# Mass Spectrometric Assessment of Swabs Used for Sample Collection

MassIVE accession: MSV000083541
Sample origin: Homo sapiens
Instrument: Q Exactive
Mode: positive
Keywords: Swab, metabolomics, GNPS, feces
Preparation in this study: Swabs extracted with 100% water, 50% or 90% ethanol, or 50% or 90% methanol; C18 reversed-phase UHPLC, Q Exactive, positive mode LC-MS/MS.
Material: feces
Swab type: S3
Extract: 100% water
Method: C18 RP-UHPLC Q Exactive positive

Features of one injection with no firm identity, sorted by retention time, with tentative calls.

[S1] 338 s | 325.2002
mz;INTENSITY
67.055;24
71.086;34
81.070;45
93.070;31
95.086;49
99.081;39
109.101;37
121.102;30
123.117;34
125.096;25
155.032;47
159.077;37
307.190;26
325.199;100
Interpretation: Mass differences fit H2O to 307.190. Fragments with one fitting formula: 125.096 C8H13O+, 123.117 C9H15+, 121.102 C9H13+, 109.101 C8H13+, 99.081 C6H11O+, 95.086 C7H11+, 93.070 C7H9+, 81.070 C6H9+, 71.086 C5H11+, 67.055 C5H7+.

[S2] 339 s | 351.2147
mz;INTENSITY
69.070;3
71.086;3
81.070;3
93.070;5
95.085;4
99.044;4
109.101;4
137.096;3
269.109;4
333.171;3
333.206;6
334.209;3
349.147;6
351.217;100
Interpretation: Tentative composition C18H32NaO5+. This scan alone may not settle the call. Confidence 0.77.
Peak formulas, by exact mass: 69.070 C5H9+; 71.086 C5H11+; 81.070 C6H9+; 93.070 C7H9+; 95.085 C7H11+; 99.044 C5H7O2+; 109.101 C8H13+; 137.096 C9H13O+; 351.217 C18H32NaO5+ precursor

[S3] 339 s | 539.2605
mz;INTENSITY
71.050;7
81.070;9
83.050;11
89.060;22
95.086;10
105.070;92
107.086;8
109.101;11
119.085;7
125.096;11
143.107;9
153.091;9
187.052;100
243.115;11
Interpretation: Fragments with one fitting formula: 143.107 C8H15O2+, 125.096 C8H13O+, 119.085 C9H11+, 109.101 C8H13+, 107.086 C8H11+, 105.070 C8H9+, 95.086 C7H11+, 89.060 C4H9O2+, 83.050 C5H7O+, 81.070 C6H9+, 71.050 C4H7O+. Often a marker: 89.060 (polyethylene glycol unit); isomers are possible. Candidate ion formulas, none certain: C29H40NaO8+, score 0.18.

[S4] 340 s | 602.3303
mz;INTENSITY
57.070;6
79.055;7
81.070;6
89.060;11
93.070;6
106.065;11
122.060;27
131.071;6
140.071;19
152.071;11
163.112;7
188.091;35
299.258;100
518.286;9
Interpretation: Fragments with one fitting formula: 163.112 C11H15O+, 152.071 C8H10NO2+, 140.071 C7H10NO2+, 122.060 C7H8NO+, 106.065 C7H8N+, 93.070 C7H9+, 89.060 C4H9O2+, 81.070 C6H9+, 79.055 C6H7+, 57.070 C4H9+. Candidate ion formulas, none certain: C31H49NNaO9+, score 0.22.

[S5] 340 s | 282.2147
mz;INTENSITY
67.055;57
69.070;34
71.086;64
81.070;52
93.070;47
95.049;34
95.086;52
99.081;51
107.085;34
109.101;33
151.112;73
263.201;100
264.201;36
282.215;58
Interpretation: Tentative composition C17H29O3+. The selected precursor is its M+1 isotope peak. Confidence 0.64.

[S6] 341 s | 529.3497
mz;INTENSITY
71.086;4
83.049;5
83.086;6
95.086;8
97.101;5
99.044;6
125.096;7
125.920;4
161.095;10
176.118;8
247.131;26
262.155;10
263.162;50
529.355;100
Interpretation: Fragments with one fitting formula: 125.096 C8H13O+, 99.044 C5H7O2+, 97.101 C7H13+, 95.086 C7H11+, 83.086 C6H11+, 83.049 C5H7O+, 71.086 C5H11+. Candidate ion formulas, none certain: C30H50NaO6+, score 0.17.

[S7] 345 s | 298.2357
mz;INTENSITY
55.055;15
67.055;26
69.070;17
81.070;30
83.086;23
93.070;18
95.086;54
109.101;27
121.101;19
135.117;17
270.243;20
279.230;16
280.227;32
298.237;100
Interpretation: Tentative composition C17H32NO3+. Confidence 0.80.
Peak formulas, by exact mass: 55.055 C4H7+; 67.055 C5H7+; 69.070 C5H9+; 81.070 C6H9+; 83.086 C6H11+; 93.070 C7H9+; 95.086 C7H11+; 109.101 C8H13+; 121.101 C9H13+; 135.117 C10H15+; 270.243 C16H32NO2+ (loss of CO); 280.227 C17H30NO2+ (loss of H2O); 298.237 C17H32NO3+ precursor

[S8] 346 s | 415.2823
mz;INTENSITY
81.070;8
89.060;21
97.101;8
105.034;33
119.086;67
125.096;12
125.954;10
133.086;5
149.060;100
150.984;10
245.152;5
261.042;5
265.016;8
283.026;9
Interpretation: The ion is C24H40NaO4+. This scan alone may not settle the call. Confidence 0.96.
Possible structures for C24H40O4 [M+Na]+ (probability): ChenoDeoxyCholic acid, CC(CCC(=O)O)C1CCC2C3C(O)CC4CC(O)CCC4(C)C3CCC12C, p=0.27; none of these, p=0.73
Peak formulas, by exact mass: 81.070 C6H9+; 97.101 C7H13+; 105.034 C7H5O+; 119.086 C9H11+; 125.096 C8H13O+; 149.060 C9H9O2+; 245.152 C14H22NaO2+

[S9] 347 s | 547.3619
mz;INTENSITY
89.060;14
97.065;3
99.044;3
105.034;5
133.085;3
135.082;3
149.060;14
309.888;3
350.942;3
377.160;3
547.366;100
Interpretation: Fragments with one fitting formula: 99.044 C5H7O2+, 97.065 C6H9O+, 89.060 C4H9O2+. Often a marker: 89.060 (polyethylene glycol unit); isomers are possible. Candidate ion formulas, none certain: C32H51O7+, score 0.39.

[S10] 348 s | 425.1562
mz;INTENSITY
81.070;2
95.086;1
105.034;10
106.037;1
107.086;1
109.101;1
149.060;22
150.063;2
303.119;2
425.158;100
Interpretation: Tentatively 2-[2-[2-(2-benzoyloxyethoxy)ethoxy]ethoxy]ethyl benzoate, O=C(OCCOCCOCCOCCOC(=O)c1ccccc1)c1ccccc1 (C22H26O7, [M+Na]+). Class: Benzene and substituted derivatives. Confidence 0.56.
Possible structures for C22H26O7 [M+Na]+ (probability): 2-[2-[2-(2-benzoyloxyethoxy)ethoxy]ethoxy]ethyl benzoate, O=C(OCCOCCOCCOCCOC(=O)c1ccccc1)c1ccccc1, p=0.56; none of these, p=0.44
Peak formulas, by exact mass: 81.070 C6H9+; 105.034 C7H5O+; 149.060 C9H9O2+; 425.158 C22H26NaO7+ precursor

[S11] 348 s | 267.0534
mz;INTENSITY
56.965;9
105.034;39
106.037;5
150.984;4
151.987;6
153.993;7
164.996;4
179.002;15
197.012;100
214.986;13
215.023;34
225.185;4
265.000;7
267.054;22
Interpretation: Candidate ion formulas, none certain: C9H15O7S+, score 0.27.

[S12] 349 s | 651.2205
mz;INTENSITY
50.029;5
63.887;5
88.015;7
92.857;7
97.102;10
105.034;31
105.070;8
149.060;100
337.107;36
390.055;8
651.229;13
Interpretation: Tentative composition C36H36NaO10+. Confidence 0.87.
Possible structures for C18H18O5 [2M+Na]+ (probability): Diethylene glycol dibenzoate, O=C(OCCOCCOC(=O)c1ccccc1)c1ccccc1, p=0.30; none of these, p=0.70
Peak formulas, by exact mass: 97.102 C7H13+; 105.034 C7H5O+; 105.070 C8H9+; 149.060 C9H9O2+; 337.107 C20H17O5+

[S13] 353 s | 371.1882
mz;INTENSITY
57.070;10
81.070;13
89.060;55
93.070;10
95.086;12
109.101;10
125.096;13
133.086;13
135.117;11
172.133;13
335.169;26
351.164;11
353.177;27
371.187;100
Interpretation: Mass differences fit 2 H2O to 335.169. Fragments with one fitting formula: 135.117 C10H15+, 133.086 C6H13O3+, 125.096 C8H13O+, 109.101 C8H13+, 95.086 C7H11+, 93.070 C7H9+, 89.060 C4H9O2+, 81.070 C6H9+, 57.070 C4H9+. Often a marker: 133.086 (polyethylene glycol unit), 89.060 (polyethylene glycol unit); isomers are possible.

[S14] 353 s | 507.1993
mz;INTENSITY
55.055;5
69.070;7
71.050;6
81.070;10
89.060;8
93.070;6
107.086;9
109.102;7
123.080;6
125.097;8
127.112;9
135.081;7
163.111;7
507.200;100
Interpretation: Tentative composition C27H32NaO8+. Another ion of the same compound would help confirm this. Confidence 0.63.
Peak formulas, by exact mass: 55.055 C4H7+; 69.070 C5H9+; 71.050 C4H7O+; 81.070 C6H9+; 93.070 C7H9+; 107.086 C8H11+; 109.102 C8H13+; 123.080 C8H11O+; 125.097 C8H13O+; 127.112 C8H15O+; 135.081 C9H11O+; 163.111 C11H15O+; 507.200 C27H32NaO8+ precursor

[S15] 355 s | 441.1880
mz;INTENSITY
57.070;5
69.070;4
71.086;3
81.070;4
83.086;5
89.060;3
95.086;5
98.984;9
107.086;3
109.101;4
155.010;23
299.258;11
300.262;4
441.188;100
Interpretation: Tentative composition C23H30NaO7+. Confidence 0.51.
Peak formulas, by exact mass: 57.070 C4H9+; 69.070 C5H9+; 71.086 C5H11+; 81.070 C6H9+; 83.086 C6H11+; 89.060 C4H9O2+; 95.086 C7H11+; 107.086 C8H11+; 109.101 C8H13+; 441.188 C23H30NaO7+ precursor

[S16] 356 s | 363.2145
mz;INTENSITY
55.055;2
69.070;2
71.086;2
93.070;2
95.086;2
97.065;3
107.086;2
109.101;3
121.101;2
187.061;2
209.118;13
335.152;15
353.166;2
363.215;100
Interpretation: Tentative composition C19H32NaO5+. Another ion of the same compound would help confirm this. Confidence 0.72.
Peak formulas, by exact mass: 55.055 C4H7+; 69.070 C5H9+; 71.086 C5H11+; 93.070 C7H9+; 95.086 C7H11+; 97.065 C6H9O+; 107.086 C8H11+; 109.101 C8H13+; 121.101 C9H13+; 187.061 C8H11O5+; 209.118 C12H17O3+; 363.215 C19H32NaO5+ precursor

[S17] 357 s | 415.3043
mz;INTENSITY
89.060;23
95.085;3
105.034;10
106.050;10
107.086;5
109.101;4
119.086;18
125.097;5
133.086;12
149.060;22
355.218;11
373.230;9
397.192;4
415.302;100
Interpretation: Fragments with one fitting formula: 133.086 C6H13O3+, 125.097 C8H13O+, 119.086 C9H11+, 109.101 C8H13+, 107.086 C8H11+, 106.050 C3H8NO3+, 95.085 C7H11+, 89.060 C4H9O2+. Often a marker: 133.086 (polyethylene glycol unit), 89.060 (polyethylene glycol unit); isomers are possible.

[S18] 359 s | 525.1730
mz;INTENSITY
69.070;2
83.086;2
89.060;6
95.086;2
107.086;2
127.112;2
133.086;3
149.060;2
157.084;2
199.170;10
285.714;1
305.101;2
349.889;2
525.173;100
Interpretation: Tentative composition C26H30NaO10+. Confidence 0.59.
Peak formulas, by exact mass: 69.070 C5H9+; 83.086 C6H11+; 89.060 C4H9O2+; 95.086 C7H11+; 107.086 C8H11+; 127.112 C8H15O+; 133.086 C6H13O3+; 149.060 C9H9O2+; 157.084 C6H14NaO3+; 199.170 C12H23O2+; 525.173 C26H30NaO10+ precursor

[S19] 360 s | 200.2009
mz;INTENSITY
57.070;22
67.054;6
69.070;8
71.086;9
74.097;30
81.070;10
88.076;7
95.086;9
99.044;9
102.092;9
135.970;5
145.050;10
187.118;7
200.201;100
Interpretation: Likely formula C12H25NO ([M+H]+, ion C12H26NO+). Confidence 0.88.
Possible structures for C12H25NO [M+H]+ (probability): Dodecanamide, CCCCCCCCCCCC(N)=O, p=0.36; N,N-Dimethyldecanamide, CCCCCCCCCC(=O)N(C)C, p=0.11; none of these, p=0.53
Peak formulas, by exact mass: 57.070 C4H9+; 67.054 C5H7+; 69.070 C5H9+; 71.086 C5H11+; 74.097 C4H12N+; 81.070 C6H9+; 88.076 C4H10NO+; 95.086 C7H11+; 102.092 C5H12NO+ (loss of C7H14); 200.201 C12H26NO+ precursor

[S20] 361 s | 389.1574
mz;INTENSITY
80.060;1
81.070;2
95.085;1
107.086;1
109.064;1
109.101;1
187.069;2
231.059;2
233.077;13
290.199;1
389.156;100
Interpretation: Tentative composition C19H26NaO7+. This scan alone may not settle the call.

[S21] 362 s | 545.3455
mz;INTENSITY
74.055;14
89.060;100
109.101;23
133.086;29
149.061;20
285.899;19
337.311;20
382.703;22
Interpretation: Fragments with one fitting formula: 133.086 C6H13O3+, 109.101 C8H13+, 89.060 C4H9O2+. Often a marker: 133.086 (polyethylene glycol unit), 89.060 (polyethylene glycol unit); isomers are possible.

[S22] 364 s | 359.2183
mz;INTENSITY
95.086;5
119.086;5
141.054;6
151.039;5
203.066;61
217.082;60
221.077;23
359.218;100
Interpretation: Fragments with one fitting formula: 119.086 C9H11+, 95.086 C7H11+.

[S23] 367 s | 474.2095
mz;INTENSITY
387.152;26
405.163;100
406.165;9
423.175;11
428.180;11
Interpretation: Candidate ion formulas, none certain: C18H37NO11P+, score 0.09.

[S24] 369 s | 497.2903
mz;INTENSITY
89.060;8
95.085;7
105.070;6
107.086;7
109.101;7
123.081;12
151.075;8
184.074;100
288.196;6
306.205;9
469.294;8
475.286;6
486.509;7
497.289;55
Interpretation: Fragments with one fitting formula: 123.081 C8H11O+, 109.101 C8H13+, 107.086 C8H11+, 105.070 C8H9+, 95.085 C7H11+, 89.060 C4H9O2+.

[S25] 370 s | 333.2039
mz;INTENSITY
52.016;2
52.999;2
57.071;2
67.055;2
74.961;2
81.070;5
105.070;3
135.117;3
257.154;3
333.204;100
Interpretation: Tentative composition C18H30NaO4+. Confidence 0.51.
Possible structures for C18H30O4 [M+Na]+ (probability): Auxin b, CCC(C)C1C=C(C(O)CC(=O)CC(=O)O)C(C(C)CC)C1, p=0.13; none of these, p=0.87
Peak formulas, by exact mass: 52.999 CH2NaO+; 57.071 C4H9+; 67.055 C5H7+; 81.070 C6H9+; 105.070 C8H9+; 135.117 C10H15+; 333.204 C18H30NaO4+ precursor

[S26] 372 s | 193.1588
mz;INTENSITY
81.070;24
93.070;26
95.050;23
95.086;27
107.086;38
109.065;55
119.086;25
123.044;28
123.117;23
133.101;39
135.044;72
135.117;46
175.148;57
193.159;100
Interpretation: Likely formula C13H20O ([M+H]+, ion C13H21O+). Confidence 0.77.
Peak formulas, by exact mass: 81.070 C6H9+; 93.070 C7H9+; 95.050 C6H7O+ (loss of C7H14); 95.086 C7H11+ (loss of C6H10O); 107.086 C8H11+ (loss of C5H10O); 109.065 C7H9O+ (loss of C6H12); 119.086 C9H11+ (loss of C4H10O); 123.117 C9H15+ (loss of C4H6O); 133.101 C10H13+ (loss of C3H8O); 135.117 C10H15+ (loss of C3H6O); 175.148 C13H19+ (loss of H2O); 193.159 C13H21O+ precursor

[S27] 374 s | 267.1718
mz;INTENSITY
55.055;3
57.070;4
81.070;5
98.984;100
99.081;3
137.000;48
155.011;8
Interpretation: Tentatively Tributyl phosphate, CCCCOP(=O)(OCCCC)OCCCC (C12H27O4P, [M+H]+). Confidence 0.54.
Possible structures for C12H27O4P [M+H]+ (probability): Tributyl phosphate, CCCCOP(=O)(OCCCC)OCCCC, p=0.54; Triisobutyl phosphate, CC(C)COP(=O)(OCC(C)C)OCC(C)C, p=0.05; none of these, p=0.41
Peak formulas, by exact mass: 81.070 C6H9+; 98.984 H4O4P+

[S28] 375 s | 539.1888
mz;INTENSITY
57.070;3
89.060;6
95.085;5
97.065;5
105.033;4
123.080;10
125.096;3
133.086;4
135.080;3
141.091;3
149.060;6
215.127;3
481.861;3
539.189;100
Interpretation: Likely formula C27H32O10 ([M+Na]+, ion C27H32NaO10+). Class: Benzene and substituted derivatives. Another ion of the same compound would help confirm this. Confidence 0.87.
Peak formulas, by exact mass: 57.070 C4H9+; 89.060 C4H9O2+; 95.085 C7H11+; 97.065 C6H9O+; 105.033 C7H5O+; 123.080 C8H11O+; 125.096 C8H13O+; 133.086 C6H13O3+; 135.080 C9H11O+; 141.091 C8H13O2+; 149.060 C9H9O2+; 215.127 C11H19O4+; 539.189 C27H32NaO10+ precursor

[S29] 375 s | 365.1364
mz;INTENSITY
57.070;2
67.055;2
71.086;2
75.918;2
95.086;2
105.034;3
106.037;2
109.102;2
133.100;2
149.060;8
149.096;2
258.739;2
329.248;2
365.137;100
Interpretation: Tentative composition C20H22NaO5+. This scan alone may not settle the call. Confidence 0.69.
Peak formulas, by exact mass: 57.070 C4H9+; 67.055 C5H7+; 71.086 C5H11+; 95.086 C7H11+; 105.034 C7H5O+; 109.102 C8H13+; 133.100 C10H13+; 149.060 C9H9O2+; 149.096 C10H13O+; 365.137 C20H22NaO5+ precursor
